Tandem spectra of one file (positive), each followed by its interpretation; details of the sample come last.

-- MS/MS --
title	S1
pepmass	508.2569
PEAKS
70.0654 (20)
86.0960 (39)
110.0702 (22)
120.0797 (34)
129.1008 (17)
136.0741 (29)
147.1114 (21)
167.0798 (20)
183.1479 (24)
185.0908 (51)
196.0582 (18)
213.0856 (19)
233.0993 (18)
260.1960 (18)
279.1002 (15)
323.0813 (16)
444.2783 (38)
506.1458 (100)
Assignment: Small ions: 86.0960 C5H12N+, 70.0654 C4H8N+. Often a marker: 86.0960 (leucine or isoleucine immonium), 70.0654 (proline immonium); isomers are possible. RT 3.4 min.

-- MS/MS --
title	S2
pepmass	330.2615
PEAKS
84.0798 (16) [C5H10N+]
86.0948 (18) [C5H12N+]
91.0534 (13) [C7H7+]
93.0684 (14) [C7H9+]
103.0527 (12) [C8H7+]
110.0693 (32)
120.0792 (46) [C8H10N+]
130.1225 (15) [C7H16NO+]
136.0727 (15)
154.1214 (12) [C9H16NO+]
156.0746 (17)
210.1245 (68)
268.2269 (28) [C16H30NO2+]
276.2287 (16) [C18H30NO+]
294.2392 (100) [C18H32NO2+]
312.2495 (69) [C18H34NO3+]
313.2536 (16)
330.2611 (62) [precursor]
Assignment: Tentative composition C18H36NO4+. Confidence 0.52. RT 3.5 min.

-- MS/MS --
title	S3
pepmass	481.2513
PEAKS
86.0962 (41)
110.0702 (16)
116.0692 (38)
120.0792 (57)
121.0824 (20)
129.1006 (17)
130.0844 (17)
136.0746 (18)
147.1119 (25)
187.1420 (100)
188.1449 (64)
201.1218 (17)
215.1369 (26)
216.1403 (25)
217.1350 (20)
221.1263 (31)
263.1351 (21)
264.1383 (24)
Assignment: Small ions: 116.0692 C5H10NO2+, 86.0962 C5H12N+. Often a marker: 86.0962 (leucine or isoleucine immonium); isomers are possible. RT 3.6 min.

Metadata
Sample origin: Mus musculus
Acquired on: maXis
Study design: Fecal metabolomics of mice to study how APE1 protects the digestive tract from DNA damage initiated by bacterial infection. Mouse groups (wild type, heterozygous, and other genotypes) were sampled at several weeks.
Preparation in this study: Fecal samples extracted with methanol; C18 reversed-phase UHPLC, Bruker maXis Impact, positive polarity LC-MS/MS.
Extract: methanol
Method: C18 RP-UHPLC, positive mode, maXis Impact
Material: feces
Study: SEED Mouse Fecal
MassIVE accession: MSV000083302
